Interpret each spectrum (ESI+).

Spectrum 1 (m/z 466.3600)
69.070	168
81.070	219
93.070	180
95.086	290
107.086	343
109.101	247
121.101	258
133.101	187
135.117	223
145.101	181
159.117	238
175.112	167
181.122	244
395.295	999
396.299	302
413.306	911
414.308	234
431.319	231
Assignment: By mass alone: 159.117 C12H15+, 145.101 C11H13+, 135.117 C10H15+, 133.101 C10H13+, 121.101 C9H13+, 109.101 C8H13+, 107.086 C8H11+, 95.086 C7H11+, 93.070 C7H9+, 81.070 C6H9+, 69.070 C5H9+. Retention time: 4.9 min.

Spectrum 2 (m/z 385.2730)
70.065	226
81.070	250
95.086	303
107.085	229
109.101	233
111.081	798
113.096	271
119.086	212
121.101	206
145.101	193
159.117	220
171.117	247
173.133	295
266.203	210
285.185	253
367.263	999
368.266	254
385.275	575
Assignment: Precursor loses H2O to 367.263. By mass alone: 173.133 C13H17+, 171.117 C13H15+, 159.117 C12H15+, 145.101 C11H13+, 121.101 C9H13+, 119.086 C9H11+, 109.101 C8H13+, 107.085 C8H11+, 95.086 C7H11+, 81.070 C6H9+, 70.065 C4H8N+. Retention time: 4.9 min.

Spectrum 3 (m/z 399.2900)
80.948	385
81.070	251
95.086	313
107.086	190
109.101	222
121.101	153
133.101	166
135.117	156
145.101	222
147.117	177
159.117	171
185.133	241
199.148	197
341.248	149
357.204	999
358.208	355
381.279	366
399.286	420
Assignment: Ion formula C26H39O3+; adduct and structure open. (p = 0.96). Retention time: 4.9 min.
Assigned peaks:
  81.070 C6H9+
  95.086 C7H11+
  107.086 C8H11+
  109.101 C8H13+
  121.101 C9H13+
  133.101 C10H13+
  135.117 C10H15+
  145.101 C11H13+
  147.117 C11H15+
  159.117 C12H15+
  185.133 C14H17+
  199.148 C15H19+
  341.248 C23H33O2+ loss of C3H6O
  381.279 C26H37O2+ loss of H2O
  399.286 C26H39O3+ (precursor)

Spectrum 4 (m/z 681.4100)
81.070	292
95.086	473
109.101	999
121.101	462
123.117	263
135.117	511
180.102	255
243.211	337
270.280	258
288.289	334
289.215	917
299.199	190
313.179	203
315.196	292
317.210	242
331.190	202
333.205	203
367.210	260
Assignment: By mass alone: 135.117 C10H15+, 123.117 C9H15+, 121.101 C9H13+, 109.101 C8H13+, 95.086 C7H11+, 81.070 C6H9+. Retention time: 4.9 min.

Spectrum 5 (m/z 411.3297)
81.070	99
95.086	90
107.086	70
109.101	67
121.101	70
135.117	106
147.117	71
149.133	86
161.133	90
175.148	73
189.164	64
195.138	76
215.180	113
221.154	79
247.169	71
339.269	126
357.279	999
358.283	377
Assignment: Tentatively Deoxycholic acid, CC(CCC(=O)O)C1CCC2C3CCC4CC(O)CCC4(C)C3CC(O)C12C or a related isomer (C24H40O4, [M+NH4]+). The selected precursor is its M+1 isotope peak. (p = 0.53). Retention time: 4.9 min.

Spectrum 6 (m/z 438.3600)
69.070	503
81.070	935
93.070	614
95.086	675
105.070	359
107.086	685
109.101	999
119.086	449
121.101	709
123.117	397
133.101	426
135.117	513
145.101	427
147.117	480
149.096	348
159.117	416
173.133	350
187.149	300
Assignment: Likely formula C26H44O4 ([M+NH4]+, ion C26H48NO4+). (p = 0.88). Retention time: 4.9 min.
Assigned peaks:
  69.070 C5H9+
  81.070 C6H9+
  93.070 C7H9+
  95.086 C7H11+
  105.070 C8H9+
  107.086 C8H11+
  109.101 C8H13+
  119.086 C9H11+
  121.101 C9H13+
  123.117 C9H15+
  133.101 C10H13+
  135.117 C10H15+
  145.101 C11H13+
  147.117 C11H15+
  149.096 C10H13O+
  159.117 C12H15+
  173.133 C13H17+
  187.149 C14H19+

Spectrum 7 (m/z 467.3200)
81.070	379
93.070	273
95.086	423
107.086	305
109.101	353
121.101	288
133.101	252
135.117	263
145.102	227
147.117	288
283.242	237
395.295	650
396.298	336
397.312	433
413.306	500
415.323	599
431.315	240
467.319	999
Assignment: Best ion formula, uncertain: C27H47O4S+. (p = 0.84). Retention time: 4.9 min.
Assigned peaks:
  81.070 C6H9+
  93.070 C7H9+
  95.086 C7H11+
  107.086 C8H11+
  109.101 C8H13+
  121.101 C9H13+
  133.101 C10H13+
  135.117 C10H15+
  145.102 C11H13+
  147.117 C11H15+
  283.242 C21H31+
  395.295 C27H39O2+ loss of H8O2S
  431.315 C27H43O4+ loss of H4S
  467.319 C27H47O4S+ (precursor)
Structure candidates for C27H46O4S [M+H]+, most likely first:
  cholesterol sulfate, CC(C)CCCC(C)C1CCC2C3CC=C4CC(OS(=O)(=O)O)CCC4(C)C3CCC12C (30%)
  CC(CCCC(C)(C)O)C1CCC2C3CC=C4CC(OS(=O)O)CCC4(C)C3CCC12C (3%)
  not listed (67%)

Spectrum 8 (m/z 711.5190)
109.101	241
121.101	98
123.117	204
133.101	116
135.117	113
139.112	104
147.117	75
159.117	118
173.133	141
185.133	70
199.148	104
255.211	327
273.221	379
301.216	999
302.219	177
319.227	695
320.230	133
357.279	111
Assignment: By mass alone: 173.133 C13H17+, 159.117 C12H15+, 147.117 C11H15+, 135.117 C10H15+, 133.101 C10H13+, 123.117 C9H15+, 121.101 C9H13+, 109.101 C8H13+. Retention time: 4.9 min.

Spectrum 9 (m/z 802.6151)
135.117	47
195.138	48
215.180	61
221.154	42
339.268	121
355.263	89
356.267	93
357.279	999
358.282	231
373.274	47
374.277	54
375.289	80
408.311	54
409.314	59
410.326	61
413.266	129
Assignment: Best ion formula, uncertain: C48H84NO8+. This ion alone may not settle the call. (p = 0.83). Retention time: 5.0 min.
Assigned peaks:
  135.117 C10H15+
  195.138 C12H19O2+
  215.180 C16H23+
  221.154 C14H21O2+
  339.268 C24H35O+
  355.263 C24H35O2+
  357.279 C24H37O2+
  373.274 C24H37O3+
  375.289 C24H39O3+
  408.311 C24H42NO4+
  409.314 C21H45O7+
  410.326 C24H44NO4+
  413.266 C26H37O4+

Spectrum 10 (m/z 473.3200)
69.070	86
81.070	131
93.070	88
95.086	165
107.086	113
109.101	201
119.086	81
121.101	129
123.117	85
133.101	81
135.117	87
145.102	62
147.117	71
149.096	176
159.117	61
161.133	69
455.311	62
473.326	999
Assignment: Candidate ion formulas, none certain: C24H45N2O7+ (100% of fragment height); C28H45N2O2S+ (100% of fragment height). Precursor loses H2O to 455.311. By mass alone: 161.133 C12H17+, 159.117 C12H15+, 147.117 C11H15+, 145.102 C11H13+, 135.117 C10H15+, 133.101 C10H13+, 123.117 C9H15+, 121.101 C9H13+, 119.086 C9H11+, 109.101 C8H13+, 107.086 C8H11+, 95.086 C7H11+, 93.070 C7H9+, 81.070 C6H9+, 69.070 C5H9+. Retention time: 5.0 min.

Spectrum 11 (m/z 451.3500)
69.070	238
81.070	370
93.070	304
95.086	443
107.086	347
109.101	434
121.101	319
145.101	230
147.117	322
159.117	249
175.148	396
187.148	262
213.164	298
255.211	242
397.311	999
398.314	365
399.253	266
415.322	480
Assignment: By mass alone: 159.117 C12H15+, 147.117 C11H15+, 145.101 C11H13+, 121.101 C9H13+, 109.101 C8H13+, 107.086 C8H11+, 95.086 C7H11+, 93.070 C7H9+, 81.070 C6H9+, 69.070 C5H9+. Retention time: 5.0 min.

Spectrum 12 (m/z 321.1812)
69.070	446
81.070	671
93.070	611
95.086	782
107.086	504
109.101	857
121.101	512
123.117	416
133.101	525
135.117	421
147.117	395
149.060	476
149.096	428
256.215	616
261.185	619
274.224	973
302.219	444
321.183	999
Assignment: Best ion formula, uncertain: C20H26NaO2+. This ion alone may not settle the call. (p = 0.60). Retention time: 5.0 min.
Assigned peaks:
  69.070 C5H9+
  81.070 C6H9+
  93.070 C7H9+
  95.086 C7H11+
  107.086 C8H11+
  109.101 C8H13+
  121.101 C9H13+
  123.117 C9H15+
  133.101 C10H13+
  135.117 C10H15+
  147.117 C11H15+
  149.060 C9H9O2+
  149.096 C10H13O+
  261.185 C17H25O2+ loss of C3HNa
  321.183 C20H26NaO2+ (precursor)

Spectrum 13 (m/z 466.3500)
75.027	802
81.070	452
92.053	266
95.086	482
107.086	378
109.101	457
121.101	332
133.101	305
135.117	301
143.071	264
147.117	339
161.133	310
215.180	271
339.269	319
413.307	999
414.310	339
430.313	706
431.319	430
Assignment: Likely formula C27H44O5 ([M+NH4]+, ion C27H48NO5+). This scan alone may not settle the call. (p = 0.74). Retention time: 5.1 min.
Assigned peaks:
  81.070 C6H9+
  95.086 C7H11+
  107.086 C8H11+
  109.101 C8H13+
  121.101 C9H13+
  133.101 C10H13+
  135.117 C10H15+
  143.071 C7H11O3+
  147.117 C11H15+
  161.133 C12H17+
  215.180 C16H23+
  339.269 C24H35O+
  413.307 C27H41O3+ loss of 2 H2O + NH3

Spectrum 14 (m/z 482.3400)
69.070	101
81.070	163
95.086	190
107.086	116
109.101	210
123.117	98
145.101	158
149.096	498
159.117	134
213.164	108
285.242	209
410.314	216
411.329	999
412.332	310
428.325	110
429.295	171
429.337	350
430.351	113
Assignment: By mass alone: 159.117 C12H15+, 145.101 C11H13+, 123.117 C9H15+, 109.101 C8H13+, 107.086 C8H11+, 95.086 C7H11+, 81.070 C6H9+, 69.070 C5H9+. Retention time: 5.1 min.

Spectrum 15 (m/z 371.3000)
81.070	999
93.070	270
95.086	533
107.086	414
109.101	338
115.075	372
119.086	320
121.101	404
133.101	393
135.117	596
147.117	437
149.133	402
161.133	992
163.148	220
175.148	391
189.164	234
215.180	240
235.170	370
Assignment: By mass alone: 163.148 C12H19+, 161.133 C12H17+, 149.133 C11H17+, 147.117 C11H15+, 135.117 C10H15+, 133.101 C10H13+, 121.101 C9H13+, 119.086 C9H11+, 109.101 C8H13+, 107.086 C8H11+, 95.086 C7H11+, 93.070 C7H9+, 81.070 C6H9+. Retention time: 5.1 min.

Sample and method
Organism: Rattus norvegicus
Mass spectrometer: Q Exactive
Study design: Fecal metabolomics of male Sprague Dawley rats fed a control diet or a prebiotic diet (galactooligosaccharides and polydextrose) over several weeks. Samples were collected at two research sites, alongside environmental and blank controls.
Material: feces
Data set: ONR RatStudy
